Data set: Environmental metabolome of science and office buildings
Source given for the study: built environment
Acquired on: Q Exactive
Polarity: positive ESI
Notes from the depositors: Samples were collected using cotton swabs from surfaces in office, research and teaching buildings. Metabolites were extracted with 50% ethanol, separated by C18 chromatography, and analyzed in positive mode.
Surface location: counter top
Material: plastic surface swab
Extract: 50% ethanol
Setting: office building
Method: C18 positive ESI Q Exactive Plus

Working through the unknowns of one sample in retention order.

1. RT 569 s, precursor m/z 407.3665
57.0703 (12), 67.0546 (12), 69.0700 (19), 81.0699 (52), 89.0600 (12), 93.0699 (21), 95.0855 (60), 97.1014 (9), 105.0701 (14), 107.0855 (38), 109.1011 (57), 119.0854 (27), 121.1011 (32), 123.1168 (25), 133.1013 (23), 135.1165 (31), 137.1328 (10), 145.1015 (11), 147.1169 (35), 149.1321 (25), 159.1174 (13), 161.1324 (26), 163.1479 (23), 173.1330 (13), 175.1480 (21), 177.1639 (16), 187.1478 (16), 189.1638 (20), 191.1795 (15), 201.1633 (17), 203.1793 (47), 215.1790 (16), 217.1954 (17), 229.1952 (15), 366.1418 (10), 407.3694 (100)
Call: Candidate ion formulas, none certain: C30H47+, score 0.88. If C30H47+: peaks explained: 229.1952 C17H25+, 217.1954 C16H25+, 215.1790 C16H23+, 203.1793 C15H23+, 201.1633 C15H21+, 191.1795 C14H23+, 189.1638 C14H21+, 187.1478 C14H19+, 177.1639 C13H21+, 175.1480 C13H19+, 173.1330 C13H17+, 163.1479 C12H19+, 161.1324 C12H17+, 159.1174 C12H15+, 149.1321 C11H17+, 147.1169 C11H15+, 145.1015 C11H13+, 137.1328 C10H17+, 135.1165 C10H15+, 133.1013 C10H13+, 123.1168 C9H15+, 121.1011 C9H13+, 119.0854 C9H11+, 109.1011 C8H13+, 107.0855 C8H11+, 105.0701 C8H9+, 97.1014 C7H13+, 95.0855 C7H11+, 93.0699 C7H9+, 81.0699 C6H9+, 69.0700 C5H9+, 67.0546 C5H7+, 57.0703 C4H9+. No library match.

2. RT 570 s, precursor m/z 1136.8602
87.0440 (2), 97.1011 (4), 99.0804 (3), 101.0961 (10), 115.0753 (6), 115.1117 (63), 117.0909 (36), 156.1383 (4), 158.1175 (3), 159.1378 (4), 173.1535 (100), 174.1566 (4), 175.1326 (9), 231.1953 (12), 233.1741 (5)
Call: Low-mass fragments fit 173.1535 C10H21O2+, 117.0909 C6H13O2+, 115.1117 C7H15O+, 115.0753 C6H11O2+, 101.0961 C6H13O+. No confident formula. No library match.

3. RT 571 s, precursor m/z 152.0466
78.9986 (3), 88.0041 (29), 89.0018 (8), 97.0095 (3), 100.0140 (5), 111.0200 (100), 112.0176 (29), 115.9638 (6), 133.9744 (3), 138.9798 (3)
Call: Candidate ion formulas, none certain: C4H11NO3P+, score 0.10. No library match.

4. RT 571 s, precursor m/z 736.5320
55.0545 (1, C4H7+), 57.0339 (3, C3H5O+), 57.0701 (2, C4H9+), 59.0494 (14, C3H7O+), 67.0541 (1, C5H7+), 71.0857 (3, C5H11+), 81.0699 (3, C6H9+), 83.0855 (1, C6H11+), 85.1011 (2, C6H13+), 87.0440 (10, C4H7O2+), 89.0596 (3), 93.0698 (1, C7H9+), 95.0493 (1, C6H7O+), 95.0854 (3, C7H11+), 97.0648 (1, C6H9O+), 97.1006 (1, C7H13+), 99.0439 (1, C5H7O2+), 99.0803 (1, C6H11O+), 101.0596 (1, C5H9O2+), 107.0855 (2, C8H11+), 109.1014 (1, C8H13+), 115.0752 (3, C6H11O2+), 117.0910 (4, C6H13O2+), 121.1004 (1, C9H13+), 125.0593 (1, C7H9O2+), 125.0963 (1, C8H13O+), 127.0752 (1, C7H11O2+), 133.0861 (2), 145.1014 (1, C11H13+), 151.1117 (1, C10H15O+), 157.1014 (1, C12H13+), 157.1224 (1, C9H17O2+), 175.1328 (1, C9H19O3+), 320.2549 (1, C18H35NNaO2+), 482.3094 (3), 736.5320 (100, C40H75NNaO9+ (precursor))
Call: A weak lead: HexCer 34:2;O3, C40H75NO9, [M+Na]+. Another ion of the same compound would help confirm this. Confidence 0.58.

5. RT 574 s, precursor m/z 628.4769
57.0701 (62, C4H9+), 59.0494 (63, C3H7O+), 67.0545 (28, C5H7+), 69.0700 (14, C5H9+), 71.0855 (70, C5H11+), 81.0699 (73, C6H9+), 83.0857 (29, C6H11+), 85.1012 (43, C6H13+), 87.0439 (13, C4H7O2+), 89.0595 (86), 93.0699 (31, C7H9+), 95.0855 (100, C7H11+), 97.0649 (15, C6H9O+), 97.1011 (26, C7H13+), 99.0444 (50, C5H7O2+), 105.0697 (15, C8H9+), 107.0856 (32, C8H11+), 109.0647 (31, C7H9O+), 109.1013 (50, C8H13+), 117.0911 (15, C6H13O2+), 119.0855 (13, C9H11+), 123.1168 (15, C9H15+), 127.0755 (23, C7H11O2+), 133.0858 (37), 133.1011 (15, C10H13+), 149.0958 (13, C10H13O+), 165.0912 (31, C10H13O2+), 167.1067 (37, C10H15O2+), 183.1014 (42, C10H15O3+), 197.0780 (49), 291.1593 (73, C17H23O4+), 309.1693 (38, C17H25O5+), 345.2032 (34), 355.2111 (39, C19H31O6+), 373.1980 (13), 453.3569 (40, C27H49O5+)
Call: Best ion formula, uncertain: C35H66NO8+. This scan alone may not settle the call. Confidence 0.74.

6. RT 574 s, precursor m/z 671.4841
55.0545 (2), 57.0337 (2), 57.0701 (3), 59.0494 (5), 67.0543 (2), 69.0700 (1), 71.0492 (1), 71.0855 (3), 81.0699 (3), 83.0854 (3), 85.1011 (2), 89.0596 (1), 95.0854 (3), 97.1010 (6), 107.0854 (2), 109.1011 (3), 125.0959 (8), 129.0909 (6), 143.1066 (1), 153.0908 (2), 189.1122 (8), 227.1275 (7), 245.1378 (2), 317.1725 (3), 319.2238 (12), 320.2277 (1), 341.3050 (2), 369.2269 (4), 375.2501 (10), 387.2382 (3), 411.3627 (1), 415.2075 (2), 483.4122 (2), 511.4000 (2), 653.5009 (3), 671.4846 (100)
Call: Low-mass fragments fit 153.0908 C9H13O2+, 143.1066 C8H15O2+, 129.0909 C7H13O2+, 125.0959 C8H13O+, 109.1011 C8H13+, 107.0854 C8H11+, 97.1010 C7H13+, 95.0854 C7H11+, 89.0596 C4H9O2+, 85.1011 C6H13+, 83.0854 C6H11+, 81.0699 C6H9+, 71.0855 C5H11+, 71.0492 C4H7O+, 69.0700 C5H9+, 67.0543 C5H7+, 59.0494 C3H7O+, 57.0701 C4H9+, 57.0337 C3H5O+, 55.0545 C4H7+. Candidate ion formulas, none certain: C39H68NaO7+, score 0.11. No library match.

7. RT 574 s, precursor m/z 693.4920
55.0545 (2, C4H7+), 57.0337 (1, C3H5O+), 57.0702 (3, C4H9+), 59.0494 (4, C3H7O+), 67.0542 (2, C5H7+), 69.0700 (1, C5H9+), 71.0856 (4, C5H11+), 79.0540 (1, C6H7+), 81.0697 (2, C6H9+), 83.0854 (2, C6H11+), 85.1012 (2, C6H13+), 87.0440 (1, C4H7O2+), 89.0596 (2), 93.0697 (1, C7H9+), 95.0856 (3, C7H11+), 97.1011 (5, C7H13+), 107.0856 (2, C8H11+), 109.1013 (2, C8H13+), 121.1011 (1, C9H13+), 123.1166 (1, C9H15+), 125.0961 (4, C8H13O+), 183.0992 (3, C8H16NaO3+), 189.1112 (2, C9H17O4+), 211.0942 (7, C9H16NaO4+), 227.1275 (4, C12H19O4+), 265.1401 (1, C13H22NaO4+), 353.2679 (2, C21H37O4+), 409.2191 (9, C20H34NaO7+), 410.2223 (1), 483.4016 (2, C27H56NaO5+), 505.3894 (6, C31H53O5+), 506.3901 (1), 533.3818 (5, C30H54NaO6+), 534.3868 (1), 631.4913 (1, C37H68NaO6+ (CH2O3 lost)), 693.4898 (100, C38H70NaO9+ (precursor))
Call: Best ion formula, uncertain: C38H70NaO9+.

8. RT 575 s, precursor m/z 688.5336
55.0545 (16, C4H7+), 57.0702 (28, C4H9+), 59.0494 (19, C3H7O+), 67.0541 (15, C5H7+), 69.0697 (13, C5H9+), 71.0855 (28, C5H11+), 79.0539 (9, C6H7+), 81.0698 (23, C6H9+), 83.0854 (23, C6H11+), 85.1012 (14, C6H13+), 89.0592 (10), 93.0693 (9, C7H9+), 95.0855 (21, C7H11+), 97.1011 (69, C7H13+), 107.0855 (25, C8H11+), 109.1011 (18, C8H13+), 111.0800 (7, C7H11O+), 123.1164 (8, C9H15+), 125.0960 (83, C8H13O+), 133.0852 (7), 135.0796 (8, C9H11O+), 143.1055 (13, C8H15O2+), 153.0898 (13), 171.1006 (11, C9H15O3+), 189.1120 (100, C9H17O4+), 227.1277 (79, C12H19O4+), 245.1382 (29, C12H21O5+), 341.3043 (25, C21H41O3+), 361.2346 (31), 369.2271 (58, C20H33O6+), 387.2375 (55, C20H35O7+), 433.2121 (14), 483.4082 (27), 511.3993 (42, C30H55O6+), 653.4971 (41, C38H69O8+ (H2O + NH3 lost)), 654.4938 (8, C37H68NO8+ (CH6O lost))
Call: Best ion formula, uncertain: C38H74NO9+.
